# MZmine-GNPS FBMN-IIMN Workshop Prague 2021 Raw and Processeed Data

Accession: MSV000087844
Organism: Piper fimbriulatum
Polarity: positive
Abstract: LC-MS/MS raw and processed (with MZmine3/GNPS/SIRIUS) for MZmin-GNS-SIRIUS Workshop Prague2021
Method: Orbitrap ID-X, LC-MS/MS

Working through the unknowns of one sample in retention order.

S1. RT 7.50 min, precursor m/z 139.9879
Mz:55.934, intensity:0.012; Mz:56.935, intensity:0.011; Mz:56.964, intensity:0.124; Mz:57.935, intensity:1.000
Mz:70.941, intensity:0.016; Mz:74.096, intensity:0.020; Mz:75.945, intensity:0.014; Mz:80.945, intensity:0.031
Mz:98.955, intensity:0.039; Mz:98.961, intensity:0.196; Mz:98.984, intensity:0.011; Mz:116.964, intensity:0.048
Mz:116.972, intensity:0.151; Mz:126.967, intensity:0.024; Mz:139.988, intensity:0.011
Likely inorganic or metal-containing ion.

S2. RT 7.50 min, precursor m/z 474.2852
Mz:79.054, intensity:0.045, assignment:C6H7+; Mz:97.064, intensity:0.508, assignment:C6H9O+; Mz:137.059, intensity:0.235, assignment:C8H9O2+; Mz:141.980, intensity:0.029
Mz:151.075, intensity:0.115, assignment:C9H11O2+; Mz:163.075, intensity:0.219, assignment:C10H11O2+; Mz:165.091, intensity:0.380, assignment:C10H13O2+; Mz:175.075, intensity:0.120, assignment:C11H11O2+
Mz:177.091, intensity:0.176, assignment:C11H13O2+; Mz:179.106, intensity:0.130, assignment:C11H15O2+; Mz:187.075, intensity:0.040, assignment:C12H11O2+; Mz:189.091, intensity:0.537, assignment:C12H13O2+
Mz:191.106, intensity:0.234, assignment:C12H15O2+; Mz:193.123, intensity:0.092; Mz:201.091, intensity:0.038; Mz:203.106, intensity:0.070, assignment:C13H15O2+
Mz:215.107, intensity:0.087, assignment:C14H15O2+; Mz:229.801, intensity:0.034; Mz:233.117, intensity:0.125, assignment:C14H17O3+; Mz:283.132, intensity:0.043, assignment:C18H19O3+ (loss of C9H21NO3)
Mz:295.132, intensity:0.046; Mz:297.112, intensity:0.064; Mz:297.147, intensity:0.072, assignment:C19H21O3+ (loss of C8H19NO3); Mz:299.130, intensity:0.039
Mz:311.128, intensity:0.078; Mz:311.165, intensity:0.143; Mz:321.149, intensity:0.080; Mz:322.153, intensity:0.035
Mz:324.135, intensity:0.037; Mz:335.160, intensity:0.059; Mz:338.150, intensity:0.058; Mz:339.158, intensity:0.140
Mz:353.174, intensity:1.000; Mz:355.189, intensity:0.055, assignment:C22H27O4+ (loss of C5H13NO2)
Ion C27H40NO6+, likely [M+NH4]+ of C27H36O6; structure open.

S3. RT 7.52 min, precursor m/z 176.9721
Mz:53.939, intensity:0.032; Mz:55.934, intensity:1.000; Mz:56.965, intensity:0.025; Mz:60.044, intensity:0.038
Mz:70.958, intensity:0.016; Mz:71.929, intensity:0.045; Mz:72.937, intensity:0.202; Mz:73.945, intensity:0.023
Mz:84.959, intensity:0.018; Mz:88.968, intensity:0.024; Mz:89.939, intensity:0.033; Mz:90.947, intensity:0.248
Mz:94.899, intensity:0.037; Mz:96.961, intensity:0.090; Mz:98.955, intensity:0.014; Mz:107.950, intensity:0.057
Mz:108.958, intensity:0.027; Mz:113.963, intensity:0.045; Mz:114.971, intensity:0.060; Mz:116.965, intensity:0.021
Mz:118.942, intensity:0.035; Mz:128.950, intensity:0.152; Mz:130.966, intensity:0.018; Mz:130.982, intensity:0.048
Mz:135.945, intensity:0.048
Likely inorganic or metal-containing ion.

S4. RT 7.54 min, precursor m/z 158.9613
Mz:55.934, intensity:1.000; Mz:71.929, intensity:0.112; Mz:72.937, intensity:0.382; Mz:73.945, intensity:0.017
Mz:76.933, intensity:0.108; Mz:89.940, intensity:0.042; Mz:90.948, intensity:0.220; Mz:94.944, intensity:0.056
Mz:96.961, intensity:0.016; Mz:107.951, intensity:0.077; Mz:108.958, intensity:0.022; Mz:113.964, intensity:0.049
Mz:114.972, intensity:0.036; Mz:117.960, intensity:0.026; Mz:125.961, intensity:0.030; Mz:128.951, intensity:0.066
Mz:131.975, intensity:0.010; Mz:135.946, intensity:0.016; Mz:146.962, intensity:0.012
Likely inorganic or metal-containing ion.

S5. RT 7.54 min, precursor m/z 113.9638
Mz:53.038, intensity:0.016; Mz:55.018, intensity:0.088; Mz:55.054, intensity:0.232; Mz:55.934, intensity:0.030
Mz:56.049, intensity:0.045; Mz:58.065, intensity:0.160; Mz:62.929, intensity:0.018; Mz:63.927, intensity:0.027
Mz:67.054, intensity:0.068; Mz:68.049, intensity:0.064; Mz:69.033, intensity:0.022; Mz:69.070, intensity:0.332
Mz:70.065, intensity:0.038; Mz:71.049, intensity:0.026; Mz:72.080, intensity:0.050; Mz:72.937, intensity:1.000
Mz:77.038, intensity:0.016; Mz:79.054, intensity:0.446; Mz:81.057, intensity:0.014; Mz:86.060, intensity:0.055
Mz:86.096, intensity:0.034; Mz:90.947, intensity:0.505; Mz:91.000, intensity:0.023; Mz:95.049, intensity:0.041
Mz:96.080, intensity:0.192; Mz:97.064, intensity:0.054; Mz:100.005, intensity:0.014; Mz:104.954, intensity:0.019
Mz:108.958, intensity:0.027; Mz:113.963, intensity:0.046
Reads as iron adduct ion (FeC2H4NO+). A better scan would help confirm this.

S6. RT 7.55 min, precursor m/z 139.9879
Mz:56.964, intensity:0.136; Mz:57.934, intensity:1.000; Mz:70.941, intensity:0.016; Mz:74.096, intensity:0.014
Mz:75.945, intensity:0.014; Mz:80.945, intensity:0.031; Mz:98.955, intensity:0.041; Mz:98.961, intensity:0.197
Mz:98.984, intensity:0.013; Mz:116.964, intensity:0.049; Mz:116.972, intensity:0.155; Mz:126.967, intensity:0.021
Likely inorganic or metal-containing ion.

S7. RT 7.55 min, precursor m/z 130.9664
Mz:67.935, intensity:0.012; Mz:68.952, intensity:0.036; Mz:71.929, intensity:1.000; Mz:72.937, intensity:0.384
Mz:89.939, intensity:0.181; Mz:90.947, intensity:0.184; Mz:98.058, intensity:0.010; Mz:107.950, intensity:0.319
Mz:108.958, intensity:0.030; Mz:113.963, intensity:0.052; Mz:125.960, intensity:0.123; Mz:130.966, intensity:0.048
Likely inorganic or metal-containing ion.

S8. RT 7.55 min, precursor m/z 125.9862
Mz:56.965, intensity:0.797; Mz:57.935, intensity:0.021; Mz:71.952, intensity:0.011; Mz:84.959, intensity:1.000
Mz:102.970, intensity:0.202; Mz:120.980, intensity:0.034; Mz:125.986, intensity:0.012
Reads as calcium adduct ion (CaC3H4NO2+).

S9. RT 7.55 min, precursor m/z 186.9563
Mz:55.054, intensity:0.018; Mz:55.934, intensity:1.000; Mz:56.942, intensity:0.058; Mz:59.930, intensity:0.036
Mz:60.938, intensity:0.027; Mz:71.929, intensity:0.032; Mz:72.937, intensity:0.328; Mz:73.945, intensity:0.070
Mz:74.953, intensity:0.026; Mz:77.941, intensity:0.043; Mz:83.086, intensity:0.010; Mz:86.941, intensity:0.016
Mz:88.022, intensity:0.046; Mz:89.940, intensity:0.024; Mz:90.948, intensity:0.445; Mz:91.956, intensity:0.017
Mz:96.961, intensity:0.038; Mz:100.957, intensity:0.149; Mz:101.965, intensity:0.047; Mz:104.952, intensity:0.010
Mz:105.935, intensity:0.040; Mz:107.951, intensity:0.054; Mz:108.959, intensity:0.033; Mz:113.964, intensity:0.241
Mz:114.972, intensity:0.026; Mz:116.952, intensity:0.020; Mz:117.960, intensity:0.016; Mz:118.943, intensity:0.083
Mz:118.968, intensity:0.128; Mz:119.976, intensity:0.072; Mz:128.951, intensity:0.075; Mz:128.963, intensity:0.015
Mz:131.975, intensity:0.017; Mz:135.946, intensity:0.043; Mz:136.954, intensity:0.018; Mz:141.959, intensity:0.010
Likely inorganic or metal-containing ion.

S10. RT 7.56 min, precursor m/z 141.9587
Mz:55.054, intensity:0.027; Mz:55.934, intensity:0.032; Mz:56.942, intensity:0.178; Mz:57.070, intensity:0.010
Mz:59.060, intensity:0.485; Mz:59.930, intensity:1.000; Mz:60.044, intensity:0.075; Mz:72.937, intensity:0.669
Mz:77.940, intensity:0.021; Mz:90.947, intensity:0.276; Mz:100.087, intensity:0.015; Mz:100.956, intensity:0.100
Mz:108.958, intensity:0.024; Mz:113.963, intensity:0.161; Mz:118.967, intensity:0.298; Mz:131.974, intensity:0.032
Likely inorganic or metal-containing ion.

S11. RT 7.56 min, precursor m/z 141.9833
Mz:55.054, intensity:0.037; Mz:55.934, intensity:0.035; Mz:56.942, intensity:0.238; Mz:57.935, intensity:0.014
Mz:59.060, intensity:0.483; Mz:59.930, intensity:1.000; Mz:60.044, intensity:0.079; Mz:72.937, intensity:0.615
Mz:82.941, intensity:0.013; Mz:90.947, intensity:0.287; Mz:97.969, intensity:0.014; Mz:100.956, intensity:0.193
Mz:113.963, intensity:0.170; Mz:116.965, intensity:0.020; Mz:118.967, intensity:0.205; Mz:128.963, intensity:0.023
Likely inorganic or metal-containing ion.

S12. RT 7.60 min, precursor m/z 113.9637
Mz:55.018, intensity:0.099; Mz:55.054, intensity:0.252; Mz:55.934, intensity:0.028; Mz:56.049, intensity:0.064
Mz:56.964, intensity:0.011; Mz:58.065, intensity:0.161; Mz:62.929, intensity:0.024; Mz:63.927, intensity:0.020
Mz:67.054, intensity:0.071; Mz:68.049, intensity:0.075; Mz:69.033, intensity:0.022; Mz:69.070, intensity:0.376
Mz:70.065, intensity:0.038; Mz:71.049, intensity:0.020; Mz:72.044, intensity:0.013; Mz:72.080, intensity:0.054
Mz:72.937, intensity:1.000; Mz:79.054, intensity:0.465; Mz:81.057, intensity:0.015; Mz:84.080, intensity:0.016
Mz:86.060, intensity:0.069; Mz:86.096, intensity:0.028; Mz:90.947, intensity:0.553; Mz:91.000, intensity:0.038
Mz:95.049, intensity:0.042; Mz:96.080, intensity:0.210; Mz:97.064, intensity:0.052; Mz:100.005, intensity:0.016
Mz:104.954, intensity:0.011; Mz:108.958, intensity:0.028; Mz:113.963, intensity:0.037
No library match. Formula: undetermined.

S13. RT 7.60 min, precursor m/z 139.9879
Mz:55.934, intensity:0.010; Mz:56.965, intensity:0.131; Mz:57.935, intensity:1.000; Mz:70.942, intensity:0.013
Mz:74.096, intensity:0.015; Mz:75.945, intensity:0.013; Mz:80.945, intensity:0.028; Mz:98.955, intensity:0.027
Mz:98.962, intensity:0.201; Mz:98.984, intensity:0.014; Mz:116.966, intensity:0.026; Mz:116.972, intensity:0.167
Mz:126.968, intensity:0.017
Likely inorganic or metal-containing ion.

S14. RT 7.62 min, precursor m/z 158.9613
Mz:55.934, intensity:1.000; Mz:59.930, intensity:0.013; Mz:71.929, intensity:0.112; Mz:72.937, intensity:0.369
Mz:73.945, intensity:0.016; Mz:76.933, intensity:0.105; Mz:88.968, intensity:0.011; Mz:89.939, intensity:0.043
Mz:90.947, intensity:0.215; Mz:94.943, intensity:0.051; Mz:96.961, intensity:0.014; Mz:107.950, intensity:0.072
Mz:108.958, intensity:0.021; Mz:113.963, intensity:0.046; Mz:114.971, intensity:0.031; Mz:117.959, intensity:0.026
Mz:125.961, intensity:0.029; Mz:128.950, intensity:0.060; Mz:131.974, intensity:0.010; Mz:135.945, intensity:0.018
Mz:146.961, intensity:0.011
Likely inorganic or metal-containing ion.

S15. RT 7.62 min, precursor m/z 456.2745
Mz:69.070, intensity:0.134, assignment:C5H9+; Mz:79.054, intensity:0.124, assignment:C6H7+; Mz:81.070, intensity:0.135, assignment:C6H9+; Mz:97.065, intensity:1.000, assignment:C6H9O+
Mz:123.044, intensity:0.122, assignment:C7H7O2+; Mz:137.060, intensity:0.467, assignment:C8H9O2+; Mz:149.060, intensity:0.091, assignment:C9H9O2+; Mz:151.075, intensity:0.487, assignment:C9H11O2+
Mz:161.060, intensity:0.145, assignment:C10H9O2+; Mz:163.075, intensity:0.629, assignment:C10H11O2+; Mz:165.091, intensity:0.818, assignment:C10H13O2+; Mz:175.075, intensity:0.293, assignment:C11H11O2+
Mz:177.091, intensity:0.626, assignment:C11H13O2+; Mz:179.107, intensity:0.215, assignment:C11H15O2+; Mz:189.091, intensity:0.625, assignment:C12H13O2+; Mz:191.106, intensity:0.324, assignment:C12H15O2+
Mz:193.122, intensity:0.118, assignment:C12H17O2+; Mz:201.091, intensity:0.101, assignment:C13H13O2+; Mz:203.106, intensity:0.089, assignment:C13H15O2+; Mz:215.106, intensity:0.217, assignment:C14H15O2+
Mz:233.117, intensity:0.104, assignment:C14H17O3+; Mz:241.122, intensity:0.083, assignment:C16H17O2+; Mz:250.098, intensity:0.087; Mz:269.117, intensity:0.191, assignment:C17H17O3+ (loss of C10H21NO2)
Mz:271.133, intensity:0.085, assignment:C17H19O3+ (loss of C10H19NO2); Mz:281.117, intensity:0.151, assignment:C18H17O3+ (loss of C9H21NO2); Mz:283.133, intensity:0.182, assignment:C18H19O3+ (loss of C9H19NO2); Mz:285.112, intensity:0.160, assignment:C17H17O4+ (loss of C10H21NO)
Mz:299.128, intensity:0.333, assignment:C18H19O4+ (loss of C9H19NO); Mz:300.135, intensity:0.363, assignment:C18H20O4+•; Mz:301.143, intensity:0.175, assignment:C18H21O4+ (loss of C9H17NO); Mz:311.127, intensity:0.151, assignment:C19H19O4+ (loss of C8H19NO)
Mz:311.164, intensity:0.083, assignment:C20H23O3+ (loss of C7H15NO2); Mz:337.142, intensity:0.092; Mz:353.174, intensity:0.537, assignment:C22H25O4+ (loss of C5H13NO); Mz:379.189, intensity:0.695, assignment:C24H27O4+ (loss of C3H11NO)
Ion C27H38NO5+, likely [M+NH4]+ of C27H34O5; structure open. Likely class: Stilbenes.

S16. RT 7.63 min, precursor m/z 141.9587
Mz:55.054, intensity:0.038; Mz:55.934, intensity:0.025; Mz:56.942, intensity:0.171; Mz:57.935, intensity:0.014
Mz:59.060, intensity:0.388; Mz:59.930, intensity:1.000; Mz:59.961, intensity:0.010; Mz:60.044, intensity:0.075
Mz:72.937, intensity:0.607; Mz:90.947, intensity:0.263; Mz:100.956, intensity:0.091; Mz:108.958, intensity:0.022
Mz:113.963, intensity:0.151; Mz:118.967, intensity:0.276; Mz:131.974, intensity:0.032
Likely inorganic or metal-containing ion.
